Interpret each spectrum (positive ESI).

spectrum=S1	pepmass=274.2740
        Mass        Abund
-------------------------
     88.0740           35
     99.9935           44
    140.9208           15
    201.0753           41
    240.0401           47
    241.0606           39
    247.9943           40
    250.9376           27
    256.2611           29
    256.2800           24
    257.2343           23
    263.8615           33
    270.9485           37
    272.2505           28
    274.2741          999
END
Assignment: Tentative composition C16H36NO2+. RT 5.4 min.

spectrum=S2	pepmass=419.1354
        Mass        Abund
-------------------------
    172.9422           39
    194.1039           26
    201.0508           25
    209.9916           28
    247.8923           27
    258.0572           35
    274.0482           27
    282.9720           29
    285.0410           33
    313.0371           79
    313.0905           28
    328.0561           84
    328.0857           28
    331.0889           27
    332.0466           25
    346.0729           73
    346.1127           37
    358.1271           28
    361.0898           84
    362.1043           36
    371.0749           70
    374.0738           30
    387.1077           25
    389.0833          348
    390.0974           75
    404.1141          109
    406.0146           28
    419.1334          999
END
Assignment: [M+H]+ of C21H22O9; a weak lead is COc1ccc(-c2oc3c(OC)c(OC)c(OC)c(O)c3c(=O)c2OC)cc1OC or something close to it. Likely class: Flavonoids. RT 5.7 min.
Assigned peaks: 285.0410: C15H9O6+ (loss of C6H14O3) | 313.0905: C14H17O8+ (loss of C7H6O) | 361.0898: C18H17O8+ (loss of C3H6O) | 371.0749: C19H15O8+ (loss of C2H8O) | 387.1077: C20H19O8+ (loss of CH4O) | 389.0833: C19H17O9+ (loss of C2H6) | 419.1334: C21H23O9+ (precursor)

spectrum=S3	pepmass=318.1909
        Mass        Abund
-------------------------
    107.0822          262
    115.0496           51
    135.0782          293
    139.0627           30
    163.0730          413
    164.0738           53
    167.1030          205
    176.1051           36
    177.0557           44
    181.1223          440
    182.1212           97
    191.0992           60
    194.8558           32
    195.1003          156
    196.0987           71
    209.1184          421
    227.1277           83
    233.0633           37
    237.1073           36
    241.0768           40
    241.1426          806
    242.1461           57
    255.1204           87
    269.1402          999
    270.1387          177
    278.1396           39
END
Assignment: The ion is C15H28NO6+. A better scan would help confirm this. RT 5.7 min.

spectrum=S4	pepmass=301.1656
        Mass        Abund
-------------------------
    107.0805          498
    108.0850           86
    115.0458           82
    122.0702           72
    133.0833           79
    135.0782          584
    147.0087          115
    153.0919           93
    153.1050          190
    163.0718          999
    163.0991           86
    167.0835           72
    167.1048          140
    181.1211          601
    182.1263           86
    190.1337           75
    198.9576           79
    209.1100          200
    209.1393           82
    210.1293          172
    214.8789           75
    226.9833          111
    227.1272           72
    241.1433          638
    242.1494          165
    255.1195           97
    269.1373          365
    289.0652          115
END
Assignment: The ion is C15H25O6+. A better scan would help confirm this. Some main peaks are unassigned, so the spectrum may be mixed. RT 5.7 min.

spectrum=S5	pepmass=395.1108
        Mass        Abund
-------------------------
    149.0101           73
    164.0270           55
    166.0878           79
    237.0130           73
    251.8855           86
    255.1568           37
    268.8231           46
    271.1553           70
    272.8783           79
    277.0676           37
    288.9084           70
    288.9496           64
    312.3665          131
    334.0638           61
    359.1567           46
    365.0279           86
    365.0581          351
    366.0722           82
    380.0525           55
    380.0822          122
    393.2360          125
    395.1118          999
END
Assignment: The ion is C20H20NaO7+. A better scan would help confirm this. RT 5.7 min.

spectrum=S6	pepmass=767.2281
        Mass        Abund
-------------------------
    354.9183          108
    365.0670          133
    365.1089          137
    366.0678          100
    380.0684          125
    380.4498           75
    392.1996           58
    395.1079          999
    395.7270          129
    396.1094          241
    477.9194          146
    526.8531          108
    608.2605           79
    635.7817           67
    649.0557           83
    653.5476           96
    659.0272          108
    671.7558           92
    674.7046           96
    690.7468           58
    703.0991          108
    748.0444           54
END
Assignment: The ion is C40H40NaO14+. A better scan would help confirm this. RT 5.7 min.
Assigned peaks: 365.1089: C14H21O11+

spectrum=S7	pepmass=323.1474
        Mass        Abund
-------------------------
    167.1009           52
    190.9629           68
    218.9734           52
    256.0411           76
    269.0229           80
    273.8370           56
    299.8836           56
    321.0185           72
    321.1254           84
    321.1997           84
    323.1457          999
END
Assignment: The ion is C15H24NaO6+. This ion alone may not settle the call. RT 5.7 min.

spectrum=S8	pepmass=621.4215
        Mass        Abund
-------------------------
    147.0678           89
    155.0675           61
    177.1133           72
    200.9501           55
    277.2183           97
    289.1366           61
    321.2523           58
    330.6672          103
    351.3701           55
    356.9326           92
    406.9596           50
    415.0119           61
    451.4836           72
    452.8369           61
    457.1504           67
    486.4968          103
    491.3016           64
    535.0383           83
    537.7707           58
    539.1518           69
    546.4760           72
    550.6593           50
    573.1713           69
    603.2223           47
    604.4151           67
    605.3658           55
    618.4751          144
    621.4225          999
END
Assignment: Tentative composition C30H62NaO11+. This ion alone may not settle the call. RT 5.9 min.

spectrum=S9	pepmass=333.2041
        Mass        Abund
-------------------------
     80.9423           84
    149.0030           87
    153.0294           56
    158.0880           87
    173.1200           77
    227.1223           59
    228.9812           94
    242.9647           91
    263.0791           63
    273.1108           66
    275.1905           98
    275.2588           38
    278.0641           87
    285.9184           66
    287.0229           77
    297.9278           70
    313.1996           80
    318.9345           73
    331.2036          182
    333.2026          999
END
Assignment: Tentative composition C20H29O4+. A better scan would help confirm this. RT 6.0 min.

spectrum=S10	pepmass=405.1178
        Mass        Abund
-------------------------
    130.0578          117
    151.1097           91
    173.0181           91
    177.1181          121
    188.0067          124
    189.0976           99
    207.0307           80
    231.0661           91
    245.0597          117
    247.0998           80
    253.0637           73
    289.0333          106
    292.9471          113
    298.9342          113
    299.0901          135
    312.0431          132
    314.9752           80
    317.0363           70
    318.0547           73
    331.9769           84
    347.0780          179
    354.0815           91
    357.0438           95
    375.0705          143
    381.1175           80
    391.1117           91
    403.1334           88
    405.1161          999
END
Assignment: The ion is C20H21O9+. A better scan would help confirm this. RT 6.0 min.

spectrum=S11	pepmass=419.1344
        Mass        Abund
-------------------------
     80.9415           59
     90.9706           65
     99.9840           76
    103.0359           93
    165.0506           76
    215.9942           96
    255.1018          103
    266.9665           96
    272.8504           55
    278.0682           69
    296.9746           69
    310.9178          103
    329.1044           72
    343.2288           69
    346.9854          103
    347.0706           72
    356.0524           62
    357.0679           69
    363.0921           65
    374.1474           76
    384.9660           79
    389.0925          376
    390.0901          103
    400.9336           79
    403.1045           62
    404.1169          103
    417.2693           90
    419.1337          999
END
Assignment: The ion is C21H23O9+. A better scan would help confirm this. RT 6.4 min.

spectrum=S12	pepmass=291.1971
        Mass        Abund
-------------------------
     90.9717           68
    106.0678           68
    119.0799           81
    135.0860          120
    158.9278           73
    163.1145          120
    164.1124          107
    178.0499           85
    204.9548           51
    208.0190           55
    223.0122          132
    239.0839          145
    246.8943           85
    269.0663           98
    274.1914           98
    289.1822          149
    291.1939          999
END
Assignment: Tentative composition C18H27O3+. A better scan would help confirm this. RT 6.5 min.

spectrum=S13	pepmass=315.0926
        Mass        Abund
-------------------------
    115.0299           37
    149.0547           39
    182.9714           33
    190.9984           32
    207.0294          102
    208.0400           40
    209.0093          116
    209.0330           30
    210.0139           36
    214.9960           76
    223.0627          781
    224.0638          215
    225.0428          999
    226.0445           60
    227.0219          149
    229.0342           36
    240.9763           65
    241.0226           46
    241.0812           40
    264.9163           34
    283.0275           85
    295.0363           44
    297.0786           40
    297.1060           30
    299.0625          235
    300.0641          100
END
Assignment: Reads as siloxane background ion. RT 6.6 min.

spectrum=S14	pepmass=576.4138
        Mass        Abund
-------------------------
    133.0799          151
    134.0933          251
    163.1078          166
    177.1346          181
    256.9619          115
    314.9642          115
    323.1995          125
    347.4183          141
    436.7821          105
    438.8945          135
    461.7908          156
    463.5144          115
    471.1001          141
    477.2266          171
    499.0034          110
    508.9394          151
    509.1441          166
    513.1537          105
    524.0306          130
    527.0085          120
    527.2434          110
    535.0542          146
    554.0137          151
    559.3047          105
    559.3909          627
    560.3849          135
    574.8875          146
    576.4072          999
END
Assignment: Tentative composition C30H58NO9+. A better scan would help confirm this. Some main peaks are unassigned, so the spectrum may be mixed. RT 6.7 min.

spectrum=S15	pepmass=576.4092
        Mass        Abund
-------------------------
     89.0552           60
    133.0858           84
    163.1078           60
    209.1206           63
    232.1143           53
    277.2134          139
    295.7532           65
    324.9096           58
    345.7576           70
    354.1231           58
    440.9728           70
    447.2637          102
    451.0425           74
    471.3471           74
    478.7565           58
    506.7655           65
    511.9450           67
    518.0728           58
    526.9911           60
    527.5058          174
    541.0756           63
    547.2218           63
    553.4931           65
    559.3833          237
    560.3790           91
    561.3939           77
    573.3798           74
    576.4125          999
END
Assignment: The ion is C30H58NO9+. A better scan would help confirm this. RT 7.1 min.

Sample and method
Organism: Citrus sinensis
Mass spectrometer: maXis 4G
Study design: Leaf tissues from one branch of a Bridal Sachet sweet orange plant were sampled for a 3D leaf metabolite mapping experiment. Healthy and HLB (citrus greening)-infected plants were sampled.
Extract: ethanol (100%)
Material: leaf
Data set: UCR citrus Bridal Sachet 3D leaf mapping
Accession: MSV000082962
